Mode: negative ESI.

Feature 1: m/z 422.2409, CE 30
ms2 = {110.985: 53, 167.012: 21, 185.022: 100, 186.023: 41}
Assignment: C20H38O7P-; most likely C20H39O7P as [M-H]-. No structure assigned. The selected precursor is its M+1 isotope peak. Confidence 0.85. Retention time: 505 s.

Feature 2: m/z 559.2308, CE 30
ms2 = {255.233: (100, "C16H31O2-"), 277.217: 23, 423.252: 29, 491.240: 6}
Assignment: C24H39F3O9P-; most likely C22H39O7P as [M+CF3COO]-. No structure assigned. Another ion of the same compound would help confirm this. Confidence 0.86. Retention time: 507 s.

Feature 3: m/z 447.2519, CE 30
ms2 = {167.011: (6, "C4H8O5P-"), 279.233: (100, "C18H31O2-")}
Assignment: Tentatively CCCCCC=CCC=CCCCCCCCC(=O)OCC(O)COP(=O)(O)OC or a related isomer (C22H41O7P, [M-H]-). Confidence 0.56. Retention time: 514 s.
Possible structures for C22H41O7P [M-H]- (probability): CCCCCC=CCC=CCCCCCCCC(=O)OCC(O)COP(=O)(O)OC (56%); CCCCCC=CCC=CCCCCCCCC(=O)OC(CO)COP(=O)(O)OC (in silico) (6%); something else (38%)

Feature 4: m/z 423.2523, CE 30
ms2 = {167.011: (6, "C4H8O5P-"), 255.233: (100, "C16H31O2-")}
Assignment: Tentatively CCCCCCCCCCCCCCCC(=O)OCC(O)COP(=O)(O)OC or a related isomer (C20H41O7P, [M-H]-). Likely class: Glycerophospholipids. Confidence 0.55. Retention time: 514 s.
Possible structures for C20H41O7P [M-H]- (probability): CCCCCCCCCCCCCCCC(=O)OCC(O)COP(=O)(O)OC (55%); CCCCCCCCCCCCCCCC(=O)OC(CO)COP(=O)(O)OC (in silico) (4%); (2-methoxy-3-phosphonooxypropyl) hexadecanoate, CCCCCCCCCCCCCCCC(=O)OCC(COP(=O)(O)O)OC (4%); something else (37%)

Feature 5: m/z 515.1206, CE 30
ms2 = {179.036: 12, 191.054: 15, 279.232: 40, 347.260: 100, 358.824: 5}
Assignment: Best ion formula, uncertain: C25H23O12-. A better scan would help confirm this. Much of the strong signal is not assigned to this ion. The spectrum may be mixed. Retention time: 521 s.

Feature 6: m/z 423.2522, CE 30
ms2 = {167.011: (7, "C4H8O5P-"), 255.233: (100, "C16H31O2-")}
Assignment: Tentatively CCCCCCCCCCCCCCCC(=O)OCC(O)COP(=O)(O)OC or a related isomer (C20H41O7P, [M-H]-). Confidence 0.55. Retention time: 524 s.
Possible structures for C20H41O7P [M-H]- (probability): CCCCCCCCCCCCCCCC(=O)OCC(O)COP(=O)(O)OC (55%); CCCCCCCCCCCCCCCC(=O)OC(CO)COP(=O)(O)OC (in silico) (4%); (2-methoxy-3-phosphonooxypropyl) hexadecanoate, CCCCCCCCCCCCCCCC(=O)OCC(COP(=O)(O)O)OC (4%); something else (37%)

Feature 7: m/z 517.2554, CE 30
ms2 = {167.011: 10, 281.249: (100, "C18H33O2-"), 349.269: 5, 449.261: 6}
Assignment: C23H43NaO9P-; most likely C22H43O7P as [M-H+HCOONa]-. No structure assigned. Another ion of the same compound would help confirm this. Confidence 0.87. Retention time: 530 s.

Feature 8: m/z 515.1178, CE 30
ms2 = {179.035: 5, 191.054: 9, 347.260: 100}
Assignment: Ion formula C25H23O12-; adduct and structure open. Much of the strong signal is not assigned to this ion. The spectrum may be mixed. Retention time: 537 s.

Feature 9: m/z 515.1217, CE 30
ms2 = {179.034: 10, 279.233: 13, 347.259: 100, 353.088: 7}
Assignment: Ion formula C25H23O12-; adduct and structure open. Much of the strong signal is not assigned to this ion. The spectrum may be mixed. Retention time: 543 s.

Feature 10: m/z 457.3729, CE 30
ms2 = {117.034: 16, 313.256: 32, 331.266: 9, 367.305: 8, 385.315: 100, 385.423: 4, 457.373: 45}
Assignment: Tentative formulas, best first: C27H53O3S-, score 0.69. The first would be C27H54O3S as [M-H]-. Under C27H53O3S-: assigned ions: 385.315 C23H45O2S-, 367.305 C23H43OS-, 331.266 C19H39O2S-, 313.256 C19H37OS-. Retention time: 549 s.

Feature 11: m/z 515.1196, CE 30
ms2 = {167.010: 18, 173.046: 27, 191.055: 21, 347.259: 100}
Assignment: Ion formula C25H23O12-; adduct and structure open. A better scan would help confirm this. Much of the strong signal is not assigned to this ion. Retention time: 555 s.

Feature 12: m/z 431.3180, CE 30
ms2 = {117.034: (100, "C8H5O-"), 152.996: 40, 161.024: (57, "C9H5O3-"), 283.199: 12, 431.317: (66, "C27H43O4- precursor")}
Assignment: C27H43O4-; most likely C27H44O4 as [M-H]-. No structure assigned. A better scan would help confirm this. Confidence 0.92. Retention time: 559 s.

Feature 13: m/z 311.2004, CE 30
ms2 = {149.097: (100, "C10H13O-"), 183.012: 75, 294.698: 10}
Assignment: C21H27O2-; most likely C21H28O2 as [M-H]-. No structure assigned. Confidence 0.78. Retention time: 559 s.
Possible structures for C21H28O2 [M-H]- (probability): 2-[(3,5-diethyl-2-hydroxyphenyl)methyl]-4,6-diethylphenol, CCc1cc(CC)c(O)c(Cc2cc(CC)cc(CC)c2O)c1 (10%); Cc1cc(Cc2cc(C)c(C(C)C)cc2O)c(O)cc1C(C)C (7%); 2-tert-butyl-6-[(3-tert-butyl-2-hydroxyphenyl)methyl]phenol, CC(C)(C)c1cccc(Cc2cccc(C(C)(C)C)c2O)c1O (6%); 4-tert-butyl-2-[(5-tert-butyl-2-hydroxyphenyl)methyl]phenol, CC(C)(C)c1ccc(O)c(Cc2cc(C(C)(C)C)ccc2O)c1 (6%); something else (71%)

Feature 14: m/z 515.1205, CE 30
ms2 = {135.045: (100, "C8H7O2-"), 179.036: (70, "C9H7O4-"), 191.056: (52, "C7H11O6-"), 279.232: 72}
Assignment: [M-H]- of C25H24O12; probably Isochlorogenic acid A, O=C(C=Cc1ccc(O)c(O)c1)OC1CC(O)(C(=O)O)CC(OC(=O)C=Cc2ccc(O)c(O)c2)C1O or a near isomer. Confidence 0.90. Retention time: 567 s.
Possible structures for C25H24O12 [M-H]- (probability): Isochlorogenic acid A, O=C(C=Cc1ccc(O)c(O)c1)OC1CC(O)(C(=O)O)CC(OC(=O)C=Cc2ccc(O)c(O)c2)C1O (35%); Cynarin, O=C(C=Cc1ccc(O)c(O)c1)OC1CC(OC(=O)C=Cc2ccc(O)c(O)c2)(C(=O)O)CC(O)C1O (24%); O=C(C=Cc1ccc(O)c(O)c1)OC1CC(OC(=O)C=Cc2ccc(O)c(O)c2)C(O)C(O)(C(=O)O)C1 (8%); 3,4-di-O-caffeoylquinic acid, O=C(C=Cc1ccc(O)c(O)c1)OC1CC(O)(C(=O)O)CC(O)C1OC(=O)C=Cc1ccc(O)c(O)c1 (6%); something else (27%)

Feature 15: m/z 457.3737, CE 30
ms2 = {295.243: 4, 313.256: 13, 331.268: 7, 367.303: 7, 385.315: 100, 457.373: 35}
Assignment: Tentative formulas, best first: C27H53O3S-, score 0.30. Retention time: 570 s.

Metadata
Organism: Ipomoea batatas
MS platform: Shimadzu LCMS-9030
Study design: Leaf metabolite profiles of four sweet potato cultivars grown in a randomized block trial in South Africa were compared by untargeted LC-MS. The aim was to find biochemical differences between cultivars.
Material: leaves
Extract: 80% methanol
Strain: Jane
Method: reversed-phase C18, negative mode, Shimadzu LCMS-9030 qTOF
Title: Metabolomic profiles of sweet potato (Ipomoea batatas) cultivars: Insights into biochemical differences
